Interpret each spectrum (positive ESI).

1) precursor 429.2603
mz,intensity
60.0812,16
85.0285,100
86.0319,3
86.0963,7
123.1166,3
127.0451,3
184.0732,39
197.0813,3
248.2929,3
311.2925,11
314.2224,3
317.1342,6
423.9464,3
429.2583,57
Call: Fragments with one fitting formula: 86.0963 C5H12N+, 85.0285 C4H5O2+, 60.0812 C3H10N+. Commonly read as 85.0285 (the acylcarnitine marker), though other structures fit. No confident formula. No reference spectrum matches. Observed at 7.5 min.

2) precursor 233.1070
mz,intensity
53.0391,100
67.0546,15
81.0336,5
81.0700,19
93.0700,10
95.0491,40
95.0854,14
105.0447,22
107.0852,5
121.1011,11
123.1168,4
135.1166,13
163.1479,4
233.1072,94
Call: Likely formula C16H12N2 ([M+H]+, ion C16H13N2+). Observed at 7.3 min.
Peak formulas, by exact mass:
- 53.0391: C4H5+
- 67.0546: C5H7+
- 105.0447: C6H5N2+
- 233.1072: C16H13N2+ precursor

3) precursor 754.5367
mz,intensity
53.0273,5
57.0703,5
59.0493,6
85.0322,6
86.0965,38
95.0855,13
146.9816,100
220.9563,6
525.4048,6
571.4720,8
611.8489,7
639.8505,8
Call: Best ion formula, uncertain: C40H78NNaO8P+. Likely class: Glycerophospholipids. Observed at 9.1 min.
Peak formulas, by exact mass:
- 57.0703: C4H9+
- 59.0493: C3H7O+
- 86.0965: C5H12N+
- 95.0855: C7H11+
- 146.9816: C2H5NaO4P+
- 571.4720: C37H63O4+

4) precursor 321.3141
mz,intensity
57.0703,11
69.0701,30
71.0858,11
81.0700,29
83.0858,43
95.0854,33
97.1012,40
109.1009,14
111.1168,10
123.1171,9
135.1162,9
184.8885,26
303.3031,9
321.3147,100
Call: Likely formula C22H42O2 ([M+H-H2O]+, ion C22H41O+). Likely class: Fatty Acyls. Observed at 9.1 min.
Peak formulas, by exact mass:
- 57.0703: C4H9+
- 69.0701: C5H9+
- 71.0858: C5H11+
- 81.0700: C6H9+
- 83.0858: C6H11+
- 95.0854: C7H11+
- 97.1012: C7H13+
- 109.1009: C8H13+
- 111.1168: C8H15+
- 123.1171: C9H15+
- 135.1162: C10H15+
- 321.3147: C22H41O+ precursor

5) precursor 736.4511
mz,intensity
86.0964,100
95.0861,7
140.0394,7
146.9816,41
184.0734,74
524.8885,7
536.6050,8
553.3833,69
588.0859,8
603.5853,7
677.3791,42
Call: Neutral losses: C3H9N to 677.3791. Fragments with one fitting formula: 86.0964 C5H12N+. No confident formula. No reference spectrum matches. Observed at 8.0 min.

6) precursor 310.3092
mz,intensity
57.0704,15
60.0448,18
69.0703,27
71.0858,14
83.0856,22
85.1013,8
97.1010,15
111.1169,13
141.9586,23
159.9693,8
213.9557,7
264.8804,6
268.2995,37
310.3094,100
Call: Likely formula C20H39NO ([M+H]+, ion C20H40NO+). Observed at 11.9 min.
Peak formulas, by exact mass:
- 57.0704: C4H9+
- 60.0448: C2H6NO+
- 69.0703: C5H9+
- 71.0858: C5H11+
- 83.0856: C6H11+
- 85.1013: C6H13+
- 97.1010: C7H13+
- 111.1169: C8H15+
- 268.2995: C18H38N+
- 310.3094: C20H40NO+ precursor
Ranked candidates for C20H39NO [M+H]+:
- N-[(Z)-octadec-9-enyl]acetamide, CCCCCCCCC=CCCCCCCCCNC(C)=O: 0.22
- something else: 0.78

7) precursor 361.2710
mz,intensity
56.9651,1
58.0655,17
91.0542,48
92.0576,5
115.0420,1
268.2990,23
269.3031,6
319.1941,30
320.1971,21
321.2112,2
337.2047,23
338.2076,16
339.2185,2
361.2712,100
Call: Fragments with one fitting formula: 91.0542 C7H7+, 58.0655 C3H8N+. Commonly read as 91.0542 (benzyl or tropylium), though other structures fit. No confident formula. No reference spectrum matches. Observed at 7.9 min.

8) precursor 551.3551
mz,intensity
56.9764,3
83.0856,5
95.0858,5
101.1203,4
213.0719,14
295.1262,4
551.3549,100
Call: Fragments with one fitting formula: 95.0858 C7H11+, 83.0856 C6H11+. No confident formula. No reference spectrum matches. Observed at 8.1 min.

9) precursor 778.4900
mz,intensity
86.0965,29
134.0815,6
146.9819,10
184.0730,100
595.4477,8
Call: Fragments with one fitting formula: 134.0815 C5H12NO3+, 86.0965 C5H12N+. No confident formula. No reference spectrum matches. Observed at 8.4 min.

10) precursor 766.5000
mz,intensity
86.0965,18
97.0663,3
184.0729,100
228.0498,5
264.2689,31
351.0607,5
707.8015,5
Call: Likely the lipid PC 34:6;O (C42H72NO9P, [M+H]+). Observed at 8.2 min.
Peak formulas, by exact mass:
- 86.0965: C5H12N+
- 184.0729: C5H15NO4P+
- 228.0498: C9H10NO6+
- 264.2689: C18H34N+

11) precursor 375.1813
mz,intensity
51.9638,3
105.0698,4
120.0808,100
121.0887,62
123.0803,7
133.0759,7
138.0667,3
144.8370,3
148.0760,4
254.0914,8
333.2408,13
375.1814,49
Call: Likely formula C22H22N4O2 ([M+H]+, ion C22H23N4O2+). Observed at 8.1 min.
Peak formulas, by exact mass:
- 105.0698: C8H9+
- 120.0808: C8H10N+
- 121.0887: C8H11N+•
- 123.0803: C8H11O+
- 133.0759: C8H9N2+
- 148.0760: C9H10NO+
- 254.0914: C14H12N3O2+
- 375.1814: C22H23N4O2+ precursor
Ranked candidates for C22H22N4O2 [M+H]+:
- 4,6-bis[(2,4-dimethylphenyl)diazenyl]benzene-1,3-diol, Cc1ccc(N=Nc2cc(N=Nc3ccc(C)cc3C)c(O)cc2O)c(C)c1: 0.10
- Cc1ccc(NN=c2ccc(=O)c(=NNc3ccc(C)cc3C)c2=O)c(C)c1: 0.10
- something else: 0.80

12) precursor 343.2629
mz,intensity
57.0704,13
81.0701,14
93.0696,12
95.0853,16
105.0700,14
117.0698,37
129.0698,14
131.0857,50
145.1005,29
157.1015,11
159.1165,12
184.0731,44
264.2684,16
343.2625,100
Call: Fragments with one fitting formula: 159.1165 C12H15+, 157.1015 C12H13+, 131.0857 C10H11+, 129.0698 C10H9+, 117.0698 C9H9+, 105.0700 C8H9+, 95.0853 C7H11+, 93.0696 C7H9+, 81.0701 C6H9+, 57.0704 C4H9+. No confident formula. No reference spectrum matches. Observed at 7.3 min.

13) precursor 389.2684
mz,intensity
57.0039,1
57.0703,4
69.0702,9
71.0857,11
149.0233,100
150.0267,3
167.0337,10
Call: Likely formula C24H36O4 ([M+H]+, ion C24H37O4+). Likely class: Benzene and substituted derivatives. Observed at 8.0 min.
Peak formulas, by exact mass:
- 69.0702: C5H9+
- 71.0857: C5H11+
- 149.0233: C8H5O3+
- 167.0337: C8H7O4+
Ranked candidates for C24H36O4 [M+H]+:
- 2-O-(2-cyclohexylethyl) 1-O-octyl benzene-1,2-dicarboxylate, CCCCCCCCOC(=O)c1ccccc1C(=O)OCCC1CCCCC1: 0.14
- CCCCC(CC)COC(=O)c1ccccc1C(=O)OCCC1CCCCC1: 0.14
- 2-O-(2-ethylcyclohexyl) 1-O-octyl benzene-1,2-dicarboxylate, CCCCCCCCOC(=O)c1ccccc1C(=O)OC1CCCCC1CC: 0.05
- something else: 0.67

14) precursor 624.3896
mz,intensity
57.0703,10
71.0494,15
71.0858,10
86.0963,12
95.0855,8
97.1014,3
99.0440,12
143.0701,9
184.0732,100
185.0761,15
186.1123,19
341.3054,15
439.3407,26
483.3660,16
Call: Fragments with one fitting formula: 143.0701 C7H11O3+, 99.0440 C5H7O2+, 95.0855 C7H11+, 86.0963 C5H12N+, 71.0858 C5H11+, 71.0494 C4H7O+, 57.0703 C4H9+. Formula candidates: C37H54NO7+ (score 0.21, explains 94%). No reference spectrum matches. Observed at 7.2 min.

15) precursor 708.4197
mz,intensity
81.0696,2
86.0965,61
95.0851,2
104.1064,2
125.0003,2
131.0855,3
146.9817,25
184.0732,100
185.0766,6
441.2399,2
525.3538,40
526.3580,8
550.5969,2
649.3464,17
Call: Best ion formula, uncertain: C36H64NNaO9P+. Observed at 7.3 min.
Peak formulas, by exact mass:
- 86.0965: C5H12N+
- 146.9817: C2H5NaO4P+
- 649.3464: C33H55NaO9P+

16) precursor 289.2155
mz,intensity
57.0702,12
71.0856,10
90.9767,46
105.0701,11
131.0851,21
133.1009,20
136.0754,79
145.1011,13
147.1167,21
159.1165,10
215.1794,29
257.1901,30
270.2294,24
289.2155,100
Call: Best ion formula, uncertain: C19H29O2+. Observed at 7.4 min.
Peak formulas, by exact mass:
- 57.0702: C4H9+
- 71.0856: C5H11+
- 105.0701: C8H9+
- 131.0851: C10H11+
- 133.1009: C10H13+
- 145.1011: C11H13+
- 147.1167: C11H15+
- 159.1165: C12H15+
- 215.1794: C16H23+
- 257.1901: C18H25O+
- 289.2155: C19H29O2+ precursor

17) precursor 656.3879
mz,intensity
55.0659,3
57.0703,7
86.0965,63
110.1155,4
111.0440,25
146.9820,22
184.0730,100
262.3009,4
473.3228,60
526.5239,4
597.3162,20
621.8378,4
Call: Best ion formula, uncertain: C32H60NNaO9P+. Likely class: Glycerophospholipids. Observed at 7.4 min.
Peak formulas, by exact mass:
- 57.0703: C4H9+
- 86.0965: C5H12N+
- 111.0440: C6H7O2+
- 146.9820: C2H5NaO4P+
- 597.3162: C29H51NaO9P+

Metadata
Source: Mus musculus
Instrument: Q Exactive
Study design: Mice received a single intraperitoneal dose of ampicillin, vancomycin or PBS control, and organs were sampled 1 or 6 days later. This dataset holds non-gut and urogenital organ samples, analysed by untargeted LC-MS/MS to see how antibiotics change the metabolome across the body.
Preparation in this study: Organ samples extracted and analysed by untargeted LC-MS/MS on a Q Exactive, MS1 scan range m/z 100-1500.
Sex: female
Project: ABX 3D Mouse Plates 22-28
Tags: 3DMouse
